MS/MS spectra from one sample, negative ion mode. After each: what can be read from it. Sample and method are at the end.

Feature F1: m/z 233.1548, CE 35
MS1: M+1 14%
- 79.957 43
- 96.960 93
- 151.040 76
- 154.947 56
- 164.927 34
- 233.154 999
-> Tentative composition C15H21O2-. A better scan would help confirm this. RT 612 s.

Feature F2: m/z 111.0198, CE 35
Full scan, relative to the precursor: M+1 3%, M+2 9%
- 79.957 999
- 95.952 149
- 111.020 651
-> Likely inorganic or metal-containing ion. A better scan would help confirm this. Estimated probability 0.78. RT 612 s.

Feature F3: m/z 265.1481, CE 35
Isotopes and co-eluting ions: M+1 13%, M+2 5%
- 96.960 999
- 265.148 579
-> Ion C12H25O4S-, likely [M-H]- of C12H26O4S; structure open. Likely class: Organic sulfuric acids and derivatives. Estimated probability 0.84. RT 613 s.
Chance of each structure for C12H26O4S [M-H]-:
- Dodecyl sulfate, CCCCCCCCCCCCOS(=O)(=O)O: 30%
- dodecan-5-yl hydrogen sulfate, CCCCCCCC(CCCC)OS(=O)(=O)O: 6%
- dodecan-6-yl hydrogen sulfate, CCCCCCC(CCCCC)OS(=O)(=O)O: 6%
- 7-methylundecyl hydrogen sulfate, CCCCC(C)CCCCCCOS(=O)(=O)O: 4%
- 2-methylundecyl hydrogen sulfate, CCCCCCCCCC(C)COS(=O)(=O)O: 4%
- none of these: 50%
Peaks:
- m/z 96.960 HO4S-
- m/z 265.148 precursor

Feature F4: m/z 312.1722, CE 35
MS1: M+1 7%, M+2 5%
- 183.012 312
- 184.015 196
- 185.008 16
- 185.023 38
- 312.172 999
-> Ion C17H27O3S-, likely [M-H]- of C17H28O3S; structure open. The selected precursor is its M+1 isotope peak. Estimated probability 0.93. RT 613 s.

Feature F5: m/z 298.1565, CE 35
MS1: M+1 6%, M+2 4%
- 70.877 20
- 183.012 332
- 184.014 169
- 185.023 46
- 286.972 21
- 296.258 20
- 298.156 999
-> Ion C16H25O3S-, likely [M-H]- of C16H26O3S; structure open. Likely class: Benzene and substituted derivatives. The selected precursor is its M+1 isotope peak. Estimated probability 0.93. RT 613 s.

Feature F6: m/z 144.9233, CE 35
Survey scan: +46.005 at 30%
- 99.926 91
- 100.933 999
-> Likely inorganic or metal-containing ion. Estimated probability 0.80. RT 614 s.

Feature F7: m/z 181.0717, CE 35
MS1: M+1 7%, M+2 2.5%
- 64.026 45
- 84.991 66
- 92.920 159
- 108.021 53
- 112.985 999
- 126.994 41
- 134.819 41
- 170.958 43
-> Tentative composition C6H13O6-. A better scan would help confirm this. Some main peaks are unassigned, so the spectrum may be mixed. RT 614 s.

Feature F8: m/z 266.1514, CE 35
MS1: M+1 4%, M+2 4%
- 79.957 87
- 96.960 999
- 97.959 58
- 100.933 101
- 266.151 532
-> Ion C12H25O4S-, likely [M-H]- of C12H26O4S; structure open. Likely class: Organic sulfuric acids and derivatives. The selected precursor is its M+1 isotope peak. Estimated probability 0.78. RT 614 s.

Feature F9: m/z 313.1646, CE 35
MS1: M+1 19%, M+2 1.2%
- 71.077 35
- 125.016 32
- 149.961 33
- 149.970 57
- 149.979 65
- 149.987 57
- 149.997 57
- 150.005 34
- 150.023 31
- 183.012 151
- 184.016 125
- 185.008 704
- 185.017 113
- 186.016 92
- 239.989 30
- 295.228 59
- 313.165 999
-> Tentative composition C17H27O3S-. The selected precursor is its M+2 isotope peak. RT 614 s.

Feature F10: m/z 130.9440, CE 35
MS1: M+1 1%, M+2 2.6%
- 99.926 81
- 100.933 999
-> Likely inorganic or metal-containing ion. Estimated probability 0.80. RT 615 s.

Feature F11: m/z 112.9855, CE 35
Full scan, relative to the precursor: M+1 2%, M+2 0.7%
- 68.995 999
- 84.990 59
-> Tentatively Trifluoroacetic acid, O=C(O)C(F)(F)F (C2HF3O2, [M-H]-). Estimated probability 0.60. RT 615 s.
Chance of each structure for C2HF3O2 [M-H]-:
- Trifluoroacetic acid, O=C(O)C(F)(F)F: 60%
- none of these: 40%
Peaks:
- m/z 68.995 CF3- (loss of CO2)
- m/z 84.990 CF3O- (loss of CO)

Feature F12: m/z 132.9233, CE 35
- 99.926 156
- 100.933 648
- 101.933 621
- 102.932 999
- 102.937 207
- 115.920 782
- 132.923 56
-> Likely inorganic or metal-containing ion. Estimated probability 0.80. RT 615 s.

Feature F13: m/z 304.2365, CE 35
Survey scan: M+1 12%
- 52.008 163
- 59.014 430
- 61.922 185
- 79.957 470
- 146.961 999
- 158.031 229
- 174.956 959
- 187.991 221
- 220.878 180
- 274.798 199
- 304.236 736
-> Tentative composition C20H31O2-. The selected precursor is its M+1 isotope peak. RT 615 s.

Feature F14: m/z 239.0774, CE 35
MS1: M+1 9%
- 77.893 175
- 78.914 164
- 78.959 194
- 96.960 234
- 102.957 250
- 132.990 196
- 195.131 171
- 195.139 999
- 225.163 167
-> Tentative composition C8H15O8-. A better scan would help confirm this. Some main peaks are unassigned, so the spectrum may be mixed. RT 616 s.

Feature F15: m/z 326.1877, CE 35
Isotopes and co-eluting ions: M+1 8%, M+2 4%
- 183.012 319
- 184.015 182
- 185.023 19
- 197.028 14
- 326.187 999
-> Ion C18H29O3S-, likely [M-H]- of C18H30O3S; structure open. The selected precursor is its M+1 isotope peak. Estimated probability 0.93. RT 617 s.

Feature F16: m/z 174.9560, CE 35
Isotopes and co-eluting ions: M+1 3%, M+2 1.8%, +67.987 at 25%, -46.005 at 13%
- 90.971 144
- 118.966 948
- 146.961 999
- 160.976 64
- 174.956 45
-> Likely calcium adduct ion: CaC3H3O6-. Estimated probability 0.89. RT 617 s.

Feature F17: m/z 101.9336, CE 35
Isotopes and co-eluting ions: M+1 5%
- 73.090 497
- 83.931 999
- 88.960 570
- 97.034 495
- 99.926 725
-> Likely inorganic or metal-containing ion. Estimated probability 0.65. RT 617 s.

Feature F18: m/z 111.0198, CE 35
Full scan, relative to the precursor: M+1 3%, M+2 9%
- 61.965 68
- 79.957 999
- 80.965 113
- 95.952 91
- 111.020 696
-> Likely inorganic or metal-containing ion. A better scan would help confirm this. Estimated probability 0.78. RT 617 s.

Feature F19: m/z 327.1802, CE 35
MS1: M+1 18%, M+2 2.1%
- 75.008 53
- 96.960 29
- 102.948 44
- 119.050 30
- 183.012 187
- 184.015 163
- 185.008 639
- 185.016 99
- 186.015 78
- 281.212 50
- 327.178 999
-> Tentative composition C18H29O3S-. The selected precursor is its M+2 isotope peak. RT 617 s.

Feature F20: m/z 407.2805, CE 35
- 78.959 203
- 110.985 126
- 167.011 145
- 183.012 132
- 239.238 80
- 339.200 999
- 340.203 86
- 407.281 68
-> Tentative composition C24H39O5-. Some main peaks are unassigned, so the spectrum may be mixed. The spectrum may be mixed. RT 618 s.

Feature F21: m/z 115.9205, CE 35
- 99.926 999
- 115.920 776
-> Likely inorganic or metal-containing ion. A better scan would help confirm this. Estimated probability 0.78. RT 618 s.

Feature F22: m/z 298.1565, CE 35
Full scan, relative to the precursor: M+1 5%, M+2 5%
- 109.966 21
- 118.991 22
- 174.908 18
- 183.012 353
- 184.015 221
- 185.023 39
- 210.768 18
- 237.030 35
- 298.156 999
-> Ion C16H25O3S-, likely [M-H]- of C16H26O3S; structure open. The selected precursor is its M+1 isotope peak. Estimated probability 0.93. RT 618 s.

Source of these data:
Species: Homo sapiens
Mass spectrometer: Thermo Fusion Tribrid Orbitrap
Preparation in this study: Biopsies (~5 mg) homogenised in 80% methanol, centrifuged, dried, reconstituted in 15% acetonitrile; reversed-phase UPLC CSH C18 on Orbitrap Fusion Tribrid, untargeted LC-MS.
Clinical group: ulcerative colitis
Material: colon biopsy
Treatment: before FMT-AID
This injection: factor: Pre-FMT; sample source: Biopsy
Project: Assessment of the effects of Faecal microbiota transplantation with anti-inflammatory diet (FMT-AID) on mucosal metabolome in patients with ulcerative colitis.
